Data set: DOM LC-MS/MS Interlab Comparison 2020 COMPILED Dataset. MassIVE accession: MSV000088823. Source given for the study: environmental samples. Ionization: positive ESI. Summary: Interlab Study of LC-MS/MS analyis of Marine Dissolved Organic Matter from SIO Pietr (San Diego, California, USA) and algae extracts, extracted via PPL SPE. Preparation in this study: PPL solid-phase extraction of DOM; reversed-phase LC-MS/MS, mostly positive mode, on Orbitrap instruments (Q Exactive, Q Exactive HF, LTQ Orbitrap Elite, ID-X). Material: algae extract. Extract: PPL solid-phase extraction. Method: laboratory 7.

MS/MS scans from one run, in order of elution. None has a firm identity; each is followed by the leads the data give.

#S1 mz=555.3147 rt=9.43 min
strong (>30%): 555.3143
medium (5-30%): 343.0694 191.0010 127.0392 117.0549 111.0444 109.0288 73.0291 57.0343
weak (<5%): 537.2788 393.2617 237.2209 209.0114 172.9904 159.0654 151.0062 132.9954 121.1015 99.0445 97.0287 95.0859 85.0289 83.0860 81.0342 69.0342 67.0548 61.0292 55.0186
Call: Losses from the precursor: C6H10O5 to 393.2617. Small ions: 159.0654 C7H11O4+, 127.0392 C6H7O3+, 117.0549 C5H9O3+, 111.0444 C6H7O2+, 109.0288 C6H5O2+, 99.0445 C5H7O2+, 97.0287 C5H5O2+, 85.0289 C4H5O2+, 83.0860 C6H11+, 81.0342 C5H5O+, 73.0291 C3H5O2+, 69.0342 C4H5O+.

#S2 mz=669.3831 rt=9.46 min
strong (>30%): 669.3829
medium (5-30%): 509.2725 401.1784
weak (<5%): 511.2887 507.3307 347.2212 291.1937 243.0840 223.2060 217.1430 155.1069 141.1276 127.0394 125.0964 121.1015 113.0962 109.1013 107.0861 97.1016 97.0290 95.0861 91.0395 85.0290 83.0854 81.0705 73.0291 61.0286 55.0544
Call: Tentative formulas, best first: C33H58NaO12+, score 0.10. Small ions: 155.1069 C9H15O2+, 141.1276 C9H17O+, 127.0394 C6H7O3+, 125.0964 C8H13O+, 113.0962 C7H13O+, 97.1016 C7H13+, 97.0290 C5H5O2+, 91.0395 C3H7O3+, 85.0290 C4H5O2+, 81.0705 C6H9+, 73.0291 C3H5O2+, 61.0286 C2H5O2+.

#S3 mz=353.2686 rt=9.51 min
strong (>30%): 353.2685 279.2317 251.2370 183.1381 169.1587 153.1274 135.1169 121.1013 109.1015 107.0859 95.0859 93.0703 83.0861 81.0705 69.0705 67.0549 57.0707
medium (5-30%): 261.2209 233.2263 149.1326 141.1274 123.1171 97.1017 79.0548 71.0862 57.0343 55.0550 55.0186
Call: A weak lead: MG 18:2;O, C21H38O5, [M+H-H2O]+. Confidence 0.53.
Annotated peaks: 353.2685 = C21H37O4+ precursor | 251.2370 = C17H31O+ | 233.2263 = C17H29+ | 183.1381 = C11H19O2+ | 169.1587 = C11H21O+ | 153.1274 = C10H17O+ | 149.1326 = C11H17+ | 141.1274 = C9H17O+ | 135.1169 = C10H15+ | 123.1171 = C9H15+ | 121.1013 = C9H13+ | 109.1015 = C8H13+ | 107.0859 = C8H11+ | 97.1017 = C7H13+ | 95.0859 = C7H11+ | 93.0703 = C7H9+ | 83.0861 = C6H11+ | 81.0705 = C6H9+ | 79.0548 = C6H7+ | 71.0862 = C5H11+ | 69.0705 = C5H9+ | 67.0549 = C5H7+ | 57.0707 = C4H9+ | 57.0343 = C3H5O+ | 55.0550 = C4H7+ | 55.0186 = C3H3O+

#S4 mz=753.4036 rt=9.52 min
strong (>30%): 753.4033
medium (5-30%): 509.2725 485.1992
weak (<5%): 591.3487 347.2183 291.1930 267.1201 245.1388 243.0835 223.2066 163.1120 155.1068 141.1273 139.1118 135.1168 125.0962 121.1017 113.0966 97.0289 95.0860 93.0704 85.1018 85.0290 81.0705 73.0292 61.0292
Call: Small ions: 155.1068 C9H15O2+, 141.1273 C9H17O+, 121.1017 C9H13+, 85.0290 C4H5O2+.

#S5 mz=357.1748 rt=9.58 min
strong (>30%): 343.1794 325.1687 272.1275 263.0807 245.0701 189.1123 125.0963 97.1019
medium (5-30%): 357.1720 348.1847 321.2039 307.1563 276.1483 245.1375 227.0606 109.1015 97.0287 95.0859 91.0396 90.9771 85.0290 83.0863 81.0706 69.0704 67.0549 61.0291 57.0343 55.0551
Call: Small ions: 125.0963 C8H13O+, 109.1015 C8H13+, 97.1019 C7H13+, 97.0287 C5H5O2+, 95.0859 C7H11+, 91.0396 C3H7O3+, 85.0290 C4H5O2+, 83.0863 C6H11+, 81.0706 C6H9+, 69.0704 C5H9+, 67.0549 C5H7+.

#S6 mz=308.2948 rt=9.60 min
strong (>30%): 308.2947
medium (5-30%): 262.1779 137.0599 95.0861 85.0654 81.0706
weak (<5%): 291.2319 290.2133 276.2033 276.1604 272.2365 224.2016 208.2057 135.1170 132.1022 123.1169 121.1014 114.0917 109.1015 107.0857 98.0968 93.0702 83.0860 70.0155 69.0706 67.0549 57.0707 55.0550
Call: The ion is C20H38NO+. Possibly formed in the source. Confidence 0.91.
Annotated peaks: 308.2947 = C20H38NO+ precursor | 224.2016 = C14H26NO+ (loss of C6H12) | 208.2057 = C14H26N+ | 135.1170 = C10H15+ | 123.1169 = C9H15+ | 121.1014 = C9H13+ | 114.0917 = C6H12NO+ | 109.1015 = C8H13+ | 107.0857 = C8H11+ | 98.0968 = C6H12N+ | 95.0861 = C7H11+ | 93.0702 = C7H9+ | 85.0654 = C5H9O+ | 83.0860 = C6H11+ | 81.0706 = C6H9+ | 69.0706 = C5H9+ | 67.0549 = C5H7+ | 57.0707 = C4H9+ | 55.0550 = C4H7+

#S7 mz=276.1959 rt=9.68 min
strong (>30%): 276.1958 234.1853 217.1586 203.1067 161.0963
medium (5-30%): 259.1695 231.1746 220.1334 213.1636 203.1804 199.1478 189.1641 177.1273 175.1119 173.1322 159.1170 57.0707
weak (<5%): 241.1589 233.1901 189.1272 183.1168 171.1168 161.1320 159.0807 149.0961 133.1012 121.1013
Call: C17H26NO2+; most likely C17H25NO2 as [M+H]+. No structure assigned. Confidence 0.75.
Annotated peaks: 276.1958 = C17H26NO2+ precursor | 259.1695 = C17H23O2+ (loss of NH3) | 234.1853 = C15H24NO+ (loss of C2H2O) | 233.1901 = C16H25O+ (loss of HNCO) | 231.1746 = C16H23O+ (loss of CH3NO) | 220.1334 = C13H18NO2+ (loss of C4H8) | 217.1586 = C15H21O+ (loss of C2H5NO) | 213.1636 = C16H21+ (loss of CH5NO2) | 203.1804 = C15H23+ (loss of C2H3NO2) | 203.1067 = C13H15O2+ (loss of C4H11N) | 199.1478 = C15H19+ (loss of C2H7NO2) | 189.1641 = C14H21+ (loss of C3H5NO2) | 183.1168 = C14H15+ (loss of C3H11NO2) | 177.1273 = C12H17O+ (loss of C5H9NO) | 175.1119 = C12H15O+ | 173.1322 = C13H17+ | 161.0963 = C11H13O+ | 159.1170 = C12H15+ | 133.1012 = C10H13+ | 57.0707 = C4H9+

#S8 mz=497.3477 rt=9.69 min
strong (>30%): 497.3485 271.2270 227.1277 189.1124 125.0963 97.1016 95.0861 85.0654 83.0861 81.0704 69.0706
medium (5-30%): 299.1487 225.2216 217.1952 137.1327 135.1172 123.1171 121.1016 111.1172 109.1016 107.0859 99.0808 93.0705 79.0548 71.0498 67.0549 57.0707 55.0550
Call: Tentative composition C28H49O7+. Another ion of the same compound would help confirm this. Confidence 0.51.
Annotated peaks: 497.3485 = C28H49O7+ precursor | 271.2270 = C16H31O3+ | 227.1277 = C12H19O4+ | 225.2216 = C15H29O+ | 217.1952 = C16H25+ | 189.1124 = C9H17O4+ | 137.1327 = C10H17+ | 135.1172 = C10H15+ | 125.0963 = C8H13O+ | 123.1171 = C9H15+ | 121.1016 = C9H13+ | 111.1172 = C8H15+ | 109.1016 = C8H13+ | 107.0859 = C8H11+ | 99.0808 = C6H11O+ | 97.1016 = C7H13+ | 95.0861 = C7H11+ | 93.0705 = C7H9+ | 85.0654 = C5H9O+ | 83.0861 = C6H11+ | 81.0704 = C6H9+ | 79.0548 = C6H7+ | 71.0498 = C4H7O+ | 69.0706 = C5H9+ | 67.0549 = C5H7+ | 57.0707 = C4H9+ | 55.0550 = C4H7+
